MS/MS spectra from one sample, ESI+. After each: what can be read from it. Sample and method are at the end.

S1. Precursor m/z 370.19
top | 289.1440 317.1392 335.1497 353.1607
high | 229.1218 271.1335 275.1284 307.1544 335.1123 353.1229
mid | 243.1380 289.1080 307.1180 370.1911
Likely calcium adduct ion: CaC17H32NO5+. RT = 315 s

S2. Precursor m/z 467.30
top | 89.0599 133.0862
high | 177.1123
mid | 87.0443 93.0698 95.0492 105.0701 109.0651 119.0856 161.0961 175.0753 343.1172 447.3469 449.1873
Small ions: 133.0862 C6H13O3+, 119.0856 C9H11+, 109.0651 C7H9O+, 105.0701 C8H9+, 95.0492 C6H7O+, 93.0698 C7H9+, 89.0599 C4H9O2+, 87.0443 C4H7O2+. No formula scored well. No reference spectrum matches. RT = 325 s

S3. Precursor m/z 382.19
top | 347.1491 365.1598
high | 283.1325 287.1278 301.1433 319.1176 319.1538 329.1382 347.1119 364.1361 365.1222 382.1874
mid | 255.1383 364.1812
Reads as metal adduct ion. RT = 305 s

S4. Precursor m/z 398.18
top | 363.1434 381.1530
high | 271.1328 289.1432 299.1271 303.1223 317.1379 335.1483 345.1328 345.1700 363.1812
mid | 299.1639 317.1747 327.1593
No formula scored well. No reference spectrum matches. RT = 319 s

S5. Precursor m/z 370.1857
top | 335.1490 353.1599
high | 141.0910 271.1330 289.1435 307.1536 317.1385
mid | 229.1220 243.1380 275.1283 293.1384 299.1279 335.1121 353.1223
Small ions: 141.0910 C8H13O2+. No formula scored well. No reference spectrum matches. RT = 326 s

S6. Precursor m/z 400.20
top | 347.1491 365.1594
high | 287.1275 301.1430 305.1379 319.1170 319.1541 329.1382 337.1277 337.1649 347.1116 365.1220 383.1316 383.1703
No formula scored well. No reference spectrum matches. RT = 306 s

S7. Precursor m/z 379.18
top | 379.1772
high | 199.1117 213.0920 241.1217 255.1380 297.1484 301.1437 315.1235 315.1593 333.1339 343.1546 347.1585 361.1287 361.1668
Likely calcium adduct ion: CaC16H34NO4Cl+. RT = 312 s

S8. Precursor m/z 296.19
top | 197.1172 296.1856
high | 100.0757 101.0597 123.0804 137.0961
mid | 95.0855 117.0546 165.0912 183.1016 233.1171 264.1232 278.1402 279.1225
Small ions: 95.0855 C7H11+. No formula scored well. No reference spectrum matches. RT = 319 s

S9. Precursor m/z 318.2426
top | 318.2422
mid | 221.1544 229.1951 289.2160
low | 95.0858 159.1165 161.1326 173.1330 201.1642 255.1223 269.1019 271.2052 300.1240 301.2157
Small ions: 173.1330 C13H17+, 161.1326 C12H17+, 159.1165 C12H15+, 95.0858 C7H11+. No formula scored well. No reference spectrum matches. RT = 323 s

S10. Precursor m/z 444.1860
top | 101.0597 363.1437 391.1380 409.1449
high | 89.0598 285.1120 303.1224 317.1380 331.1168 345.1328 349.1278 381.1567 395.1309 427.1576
Small ions: 101.0597 C5H9O2+, 89.0598 C4H9O2+. No formula scored well. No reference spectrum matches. RT = 309 s

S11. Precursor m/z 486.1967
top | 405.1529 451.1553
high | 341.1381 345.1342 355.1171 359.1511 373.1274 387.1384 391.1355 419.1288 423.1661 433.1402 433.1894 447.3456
No formula scored well. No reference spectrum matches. RT = 306 s

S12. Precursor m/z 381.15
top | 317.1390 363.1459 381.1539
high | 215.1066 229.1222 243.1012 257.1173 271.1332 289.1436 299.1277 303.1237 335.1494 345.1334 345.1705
Likely calcium adduct ion: CaC14H31NO6S+. RT = 310 s

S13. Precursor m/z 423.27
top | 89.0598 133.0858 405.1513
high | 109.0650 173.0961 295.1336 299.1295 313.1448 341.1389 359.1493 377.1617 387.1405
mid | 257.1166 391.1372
Small ions: 133.0858 C6H13O3+, 109.0650 C7H9O+, 89.0598 C4H9O2+. No formula scored well. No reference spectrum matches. RT = 313 s

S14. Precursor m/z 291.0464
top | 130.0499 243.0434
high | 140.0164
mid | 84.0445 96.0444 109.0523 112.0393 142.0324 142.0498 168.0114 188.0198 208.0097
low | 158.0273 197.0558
Small ions: 130.0499 C5H8NO3+, 84.0445 C4H6NO+. No formula scored well. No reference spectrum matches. RT = 304 s

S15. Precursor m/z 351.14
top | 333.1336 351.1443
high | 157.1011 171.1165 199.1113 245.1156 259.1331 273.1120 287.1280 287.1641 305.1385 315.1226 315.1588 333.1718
Likely calcium adduct ion: CaC18H28O2Cl+. RT = 310 s

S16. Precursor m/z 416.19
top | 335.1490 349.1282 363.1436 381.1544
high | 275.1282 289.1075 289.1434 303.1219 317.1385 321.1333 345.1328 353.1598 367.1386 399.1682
No formula scored well. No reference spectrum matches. RT = 321 s

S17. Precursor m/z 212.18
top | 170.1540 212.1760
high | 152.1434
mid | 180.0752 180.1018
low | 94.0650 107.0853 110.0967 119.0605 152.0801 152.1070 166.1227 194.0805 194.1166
No formula scored well. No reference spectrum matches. RT = 314 s

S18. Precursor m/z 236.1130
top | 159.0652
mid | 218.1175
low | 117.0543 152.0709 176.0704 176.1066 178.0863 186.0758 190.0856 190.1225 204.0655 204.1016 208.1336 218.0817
Small ions: 159.0652 C7H11O4+. No formula scored well. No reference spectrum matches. RT = 321 s

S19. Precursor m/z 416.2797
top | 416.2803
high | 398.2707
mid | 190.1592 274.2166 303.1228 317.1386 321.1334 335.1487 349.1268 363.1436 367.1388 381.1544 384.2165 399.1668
No formula scored well. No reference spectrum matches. RT = 328 s

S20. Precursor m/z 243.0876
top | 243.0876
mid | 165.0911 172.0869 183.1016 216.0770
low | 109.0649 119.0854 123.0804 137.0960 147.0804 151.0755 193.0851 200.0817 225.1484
Small ions: 172.0869 C10H10N3+, 165.0911 C10H13O2+, 151.0755 C9H11O2+, 137.0960 C9H13O+, 123.0804 C8H11O+, 119.0854 C9H11+, 109.0649 C7H9O+. No formula scored well. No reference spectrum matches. RT = 317 s

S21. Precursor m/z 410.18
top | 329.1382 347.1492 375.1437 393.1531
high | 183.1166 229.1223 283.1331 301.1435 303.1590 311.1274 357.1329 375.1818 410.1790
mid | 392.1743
No formula scored well. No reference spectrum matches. RT = 311 s

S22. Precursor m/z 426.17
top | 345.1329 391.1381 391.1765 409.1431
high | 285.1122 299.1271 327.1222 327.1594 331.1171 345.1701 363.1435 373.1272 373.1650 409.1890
No formula scored well. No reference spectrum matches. RT = 310 s

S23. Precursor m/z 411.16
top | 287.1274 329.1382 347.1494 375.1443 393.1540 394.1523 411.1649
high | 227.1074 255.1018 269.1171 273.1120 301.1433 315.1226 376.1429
Likely calcium adduct ion: CaC15H33NO7S+. RT = 306 s

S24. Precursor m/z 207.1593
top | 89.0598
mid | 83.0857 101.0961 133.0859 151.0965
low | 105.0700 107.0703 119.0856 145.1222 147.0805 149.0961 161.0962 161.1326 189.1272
Small ions: 151.0965 C6H15O4+, 133.0859 C6H13O3+, 101.0961 C6H13O+, 89.0598 C4H9O2+. No formula scored well. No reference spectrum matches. RT = 318 s

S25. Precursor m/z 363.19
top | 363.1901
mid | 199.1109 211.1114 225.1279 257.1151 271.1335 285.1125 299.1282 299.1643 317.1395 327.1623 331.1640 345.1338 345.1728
Likely calcium adduct ion: CaC13H34NO6Na+. RT = 318 s

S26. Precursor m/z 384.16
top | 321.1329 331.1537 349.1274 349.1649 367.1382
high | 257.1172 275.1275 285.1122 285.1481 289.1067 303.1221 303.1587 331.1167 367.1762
Likely calcium adduct ion: CaC13H32N2O6S+. RT = 312 s

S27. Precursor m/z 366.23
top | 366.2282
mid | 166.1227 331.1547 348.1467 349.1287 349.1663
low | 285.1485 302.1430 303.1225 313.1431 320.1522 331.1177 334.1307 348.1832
Small ions: 166.1227 C10H16NO+. No formula scored well. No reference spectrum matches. RT = 307 s

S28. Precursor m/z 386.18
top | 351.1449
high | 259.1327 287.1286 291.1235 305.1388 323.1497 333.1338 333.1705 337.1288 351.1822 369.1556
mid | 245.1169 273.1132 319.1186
No formula scored well. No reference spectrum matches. RT = 327 s

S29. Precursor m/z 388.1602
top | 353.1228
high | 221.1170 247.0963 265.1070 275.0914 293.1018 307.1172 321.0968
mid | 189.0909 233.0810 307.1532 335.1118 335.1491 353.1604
No formula scored well. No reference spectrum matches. RT = 308 s

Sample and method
Source given for the study: environmental samples
Instrument: Q Exactive
Material: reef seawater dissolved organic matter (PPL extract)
Extract: solid-phase extraction (PPL)
Setting: coral reef, Moorea
Project: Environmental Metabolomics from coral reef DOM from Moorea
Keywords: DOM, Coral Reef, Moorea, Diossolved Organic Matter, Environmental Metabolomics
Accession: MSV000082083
